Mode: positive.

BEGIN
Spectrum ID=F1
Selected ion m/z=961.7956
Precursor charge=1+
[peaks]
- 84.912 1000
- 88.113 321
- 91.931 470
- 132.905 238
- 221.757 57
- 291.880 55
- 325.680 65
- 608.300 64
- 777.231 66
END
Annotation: Composition C61H105N2O6+; not identified further. This ion alone may not settle the call. Much of the strong signal is not assigned to this ion. tR 15.8 min.

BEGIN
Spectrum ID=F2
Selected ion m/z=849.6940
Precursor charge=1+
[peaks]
- 59.061 109
- 67.055 134 (C5H7+)
- 69.071 50 (C5H9+)
- 71.086 44 (C5H11+)
- 79.055 37 (C6H7+)
- 81.071 150 (C6H9+)
- 83.086 33 (C6H11+)
- 91.055 16 (C7H7+)
- 91.933 51
- 93.071 49 (C7H9+)
- 95.086 155 (C7H11+)
- 102.129 33
- 107.086 17 (C8H11+)
- 109.102 61 (C8H13+)
- 121.102 48 (C9H13+)
- 123.117 35 (C9H15+)
- 547.473 57
- 548.475 16
- 569.454 65 (C35H62NaO4+)
- 599.505 31
- 621.491 42 (C39H66NaO4+)
- 849.696 1000 (precursor)
END
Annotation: Ion formula probably C53H94NaO6+. tR 15.8 min.

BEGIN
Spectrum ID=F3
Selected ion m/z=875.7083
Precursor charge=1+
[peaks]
- 67.055 201 (C5H7+)
- 69.071 120 (C5H9+)
- 81.071 273 (C6H9+)
- 83.086 101 (C6H11+)
- 95.086 255 (C7H11+)
- 107.086 95 (C8H11+)
- 109.102 125 (C8H13+)
- 121.102 79 (C9H13+)
- 133.102 77 (C10H13+)
- 159.117 130 (C12H15+)
- 331.225 241 (C19H32NaO3+)
- 363.251 158 (C20H36NaO4+)
- 399.363 360
- 400.366 178
- 435.205 80
- 595.472 80
- 729.584 96 (C47H78NaO4+)
- 837.509 86
- 838.512 103
- 839.508 350
- 840.512 179
- 875.711 1000 (precursor)
END
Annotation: Ion formula probably C55H96NaO6+. tR 15.8 min.

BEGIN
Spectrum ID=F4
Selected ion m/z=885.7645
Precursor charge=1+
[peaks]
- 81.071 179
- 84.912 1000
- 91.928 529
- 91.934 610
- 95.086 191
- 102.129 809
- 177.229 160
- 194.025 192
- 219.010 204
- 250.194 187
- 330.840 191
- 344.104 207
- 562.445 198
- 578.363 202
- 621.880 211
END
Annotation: Composition C55H101N2O6+; not identified further. This ion alone may not settle the call. tR 15.8 min.

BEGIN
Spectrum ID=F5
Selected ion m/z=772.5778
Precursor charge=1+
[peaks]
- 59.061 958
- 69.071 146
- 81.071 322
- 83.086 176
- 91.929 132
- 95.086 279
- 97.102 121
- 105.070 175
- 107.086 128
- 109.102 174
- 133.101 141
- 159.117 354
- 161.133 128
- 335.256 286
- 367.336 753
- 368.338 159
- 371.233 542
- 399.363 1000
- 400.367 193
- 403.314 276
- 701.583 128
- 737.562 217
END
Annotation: Low-mass fragments fit 109.102 C8H13+, 107.086 C8H11+, 105.070 C8H9+, 97.102 C7H13+, 95.086 C7H11+, 83.086 C6H11+, 81.071 C6H9+, 69.071 C5H9+, 59.061 C2H7N2+. tR 15.8 min.

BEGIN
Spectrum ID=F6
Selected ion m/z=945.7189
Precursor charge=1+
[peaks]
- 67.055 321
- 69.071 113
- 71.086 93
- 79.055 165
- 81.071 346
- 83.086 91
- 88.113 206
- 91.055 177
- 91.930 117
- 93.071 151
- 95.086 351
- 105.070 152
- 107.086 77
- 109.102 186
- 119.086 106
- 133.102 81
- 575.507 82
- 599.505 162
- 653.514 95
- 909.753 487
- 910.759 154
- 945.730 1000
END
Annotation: Low-mass fragments fit 133.102 C10H13+, 119.086 C9H11+, 109.102 C8H13+, 107.086 C8H11+, 105.070 C8H9+, 95.086 C7H11+, 93.071 C7H9+, 91.055 C7H7+, 88.113 C5H14N+, 83.086 C6H11+, 81.071 C6H9+, 79.055 C6H7+, 71.086 C5H11+, 69.071 C5H9+, 67.055 C5H7+. Often a marker: 91.055 (benzyl or tropylium); isomers are possible. tR 15.9 min.

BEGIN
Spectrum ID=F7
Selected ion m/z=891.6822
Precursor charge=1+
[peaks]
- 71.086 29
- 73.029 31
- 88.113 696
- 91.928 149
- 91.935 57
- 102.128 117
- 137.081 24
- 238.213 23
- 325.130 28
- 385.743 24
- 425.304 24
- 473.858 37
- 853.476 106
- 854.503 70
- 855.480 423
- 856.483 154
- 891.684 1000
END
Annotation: Low-mass fragments fit 102.128 C6H16N+, 88.113 C5H14N+. tR 15.9 min.

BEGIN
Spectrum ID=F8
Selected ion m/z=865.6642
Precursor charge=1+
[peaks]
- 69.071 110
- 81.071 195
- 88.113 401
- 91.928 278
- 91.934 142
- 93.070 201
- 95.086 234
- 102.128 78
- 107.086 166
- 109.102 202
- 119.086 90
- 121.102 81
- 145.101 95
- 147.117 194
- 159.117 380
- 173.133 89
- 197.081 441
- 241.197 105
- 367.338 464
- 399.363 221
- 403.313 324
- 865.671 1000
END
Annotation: Low-mass fragments fit 173.133 C13H17+, 159.117 C12H15+, 147.117 C11H15+, 121.102 C9H13+, 109.102 C8H13+, 107.086 C8H11+, 102.128 C6H16N+, 95.086 C7H11+, 93.070 C7H9+, 88.113 C5H14N+, 81.071 C6H9+, 69.071 C5H9+. tR 15.9 min.

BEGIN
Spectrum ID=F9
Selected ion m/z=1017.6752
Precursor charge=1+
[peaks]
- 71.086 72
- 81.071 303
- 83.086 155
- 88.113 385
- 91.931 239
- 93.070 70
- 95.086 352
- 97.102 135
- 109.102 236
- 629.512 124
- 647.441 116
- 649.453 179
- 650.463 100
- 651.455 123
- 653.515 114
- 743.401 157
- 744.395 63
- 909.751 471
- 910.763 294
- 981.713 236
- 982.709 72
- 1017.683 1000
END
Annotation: Low-mass fragments fit 109.102 C8H13+, 97.102 C7H13+, 95.086 C7H11+, 93.070 C7H9+, 88.113 C5H14N+, 83.086 C6H11+, 81.071 C6H9+, 71.086 C5H11+. tR 15.9 min.

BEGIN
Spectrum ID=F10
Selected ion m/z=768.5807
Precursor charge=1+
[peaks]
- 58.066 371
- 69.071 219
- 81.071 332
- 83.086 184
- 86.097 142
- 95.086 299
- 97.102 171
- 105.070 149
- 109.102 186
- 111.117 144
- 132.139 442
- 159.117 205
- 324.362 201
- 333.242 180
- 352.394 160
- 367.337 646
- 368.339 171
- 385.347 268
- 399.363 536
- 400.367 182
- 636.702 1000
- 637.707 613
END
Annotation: Low-mass fragments fit 132.139 C7H18NO+, 111.117 C8H15+, 109.102 C8H13+, 105.070 C8H9+, 97.102 C7H13+, 95.086 C7H11+, 86.097 C5H12N+, 83.086 C6H11+, 81.071 C6H9+, 69.071 C5H9+, 58.066 C3H8N+. tR 15.9 min.

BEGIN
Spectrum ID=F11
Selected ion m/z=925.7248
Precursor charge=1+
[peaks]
- 67.055 99 (C5H7+)
- 69.071 28 (C5H9+)
- 71.086 40 (C5H11+)
- 74.097 51
- 79.055 49 (C6H7+)
- 81.071 104 (C6H9+)
- 83.086 25 (C6H11+)
- 85.102 29 (C6H13+)
- 91.055 47 (C7H7+)
- 91.929 32
- 93.070 49 (C7H9+)
- 95.086 103 (C7H11+)
- 97.102 23 (C7H13+)
- 102.861 44
- 105.070 24 (C8H9+)
- 109.102 34 (C8H13+)
- 351.231 22
- 575.503 39
- 597.487 33
- 645.489 21
- 669.487 47 (C43H66NaO4+)
- 925.727 1000 (precursor)
END
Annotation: Ion formula probably C59H98NaO6+. tR 16.0 min.

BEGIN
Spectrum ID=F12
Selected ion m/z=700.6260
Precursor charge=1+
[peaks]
- 55.019 492 (C3H3O+)
- 57.071 44 (C4H9+)
- 73.029 132 (C3H5O2+)
- 89.006 474 (C3H5OS+)
- 91.931 92
- 115.022 327 (C5H7OS+)
- 143.016 1000 (C6H7O2S+)
- 161.027 83
- 413.310 419
- 414.314 79
- 683.604 53 (C42H83O4S+ loss of NH3)
END
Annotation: Ion formula probably C42H86NO4S+. tR 16.0 min.
Chance of each structure for C42H82O4S [M+NH4]+: CC(C)CCCCCCCCCCCCCCCOC(=O)CCSCCC(=O)OCCCCCCCCCCCCCCCC(C)C (0.20); octadecyl 3-(3-octadecoxy-3-oxopropyl)sulfanylpropanoate, CCCCCCCCCCCCCCCCCCOC(=O)CCSCCC(=O)OCCCCCCCCCCCCCCCCCC (0.11); CCCCCCCCC(CCCCCCCC)COC(=O)CCSCCC(=O)OCC(CCCCCCCC)CCCCCCCC (0.07); none of these (0.62)

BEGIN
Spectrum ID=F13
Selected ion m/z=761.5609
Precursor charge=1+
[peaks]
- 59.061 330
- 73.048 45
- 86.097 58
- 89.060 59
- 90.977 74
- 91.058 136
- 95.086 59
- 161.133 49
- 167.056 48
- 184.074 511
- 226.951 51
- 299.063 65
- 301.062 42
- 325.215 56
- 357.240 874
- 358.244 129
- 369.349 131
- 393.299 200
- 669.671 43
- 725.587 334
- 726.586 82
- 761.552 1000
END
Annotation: Precursor loses HCl to 725.587. Low-mass fragments fit 95.086 C7H11+, 89.060 C4H9O2+, 86.097 C5H12N+, 59.061 C2H7N2+. tR 16.0 min.

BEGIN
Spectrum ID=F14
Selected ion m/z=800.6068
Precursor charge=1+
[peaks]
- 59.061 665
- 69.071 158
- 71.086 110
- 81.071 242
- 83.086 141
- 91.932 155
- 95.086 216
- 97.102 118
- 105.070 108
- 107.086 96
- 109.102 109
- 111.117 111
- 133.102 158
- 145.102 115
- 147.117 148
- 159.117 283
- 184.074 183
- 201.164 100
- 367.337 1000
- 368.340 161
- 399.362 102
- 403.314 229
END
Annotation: Low-mass fragments fit 159.117 C12H15+, 147.117 C11H15+, 145.102 C11H13+, 133.102 C10H13+, 111.117 C8H15+, 109.102 C8H13+, 107.086 C8H11+, 105.070 C8H9+, 97.102 C7H13+, 95.086 C7H11+, 83.086 C6H11+, 81.071 C6H9+, 71.086 C5H11+, 69.071 C5H9+, 59.061 C2H7N2+. tR 16.0 min.

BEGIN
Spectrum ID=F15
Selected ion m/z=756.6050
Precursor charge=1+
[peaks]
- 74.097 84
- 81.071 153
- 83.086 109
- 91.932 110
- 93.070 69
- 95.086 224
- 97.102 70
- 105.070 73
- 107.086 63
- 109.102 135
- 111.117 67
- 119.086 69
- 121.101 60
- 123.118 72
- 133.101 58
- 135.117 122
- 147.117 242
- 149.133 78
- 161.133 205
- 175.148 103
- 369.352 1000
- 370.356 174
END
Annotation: Low-mass fragments fit 149.133 C11H17+, 147.117 C11H15+, 135.117 C10H15+, 123.118 C9H15+, 121.101 C9H13+, 119.086 C9H11+, 111.117 C8H15+, 109.102 C8H13+, 107.086 C8H11+, 105.070 C8H9+, 97.102 C7H13+, 95.086 C7H11+, 93.070 C7H9+, 83.086 C6H11+, 81.071 C6H9+, 74.097 C4H12N+. Tentative formulas, best first: C43H82NO9+ 0.10. tR 16.1 min.

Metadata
Organism or sample type: Homo sapiens
Mass spectrometer: Q-Exactive
Preparation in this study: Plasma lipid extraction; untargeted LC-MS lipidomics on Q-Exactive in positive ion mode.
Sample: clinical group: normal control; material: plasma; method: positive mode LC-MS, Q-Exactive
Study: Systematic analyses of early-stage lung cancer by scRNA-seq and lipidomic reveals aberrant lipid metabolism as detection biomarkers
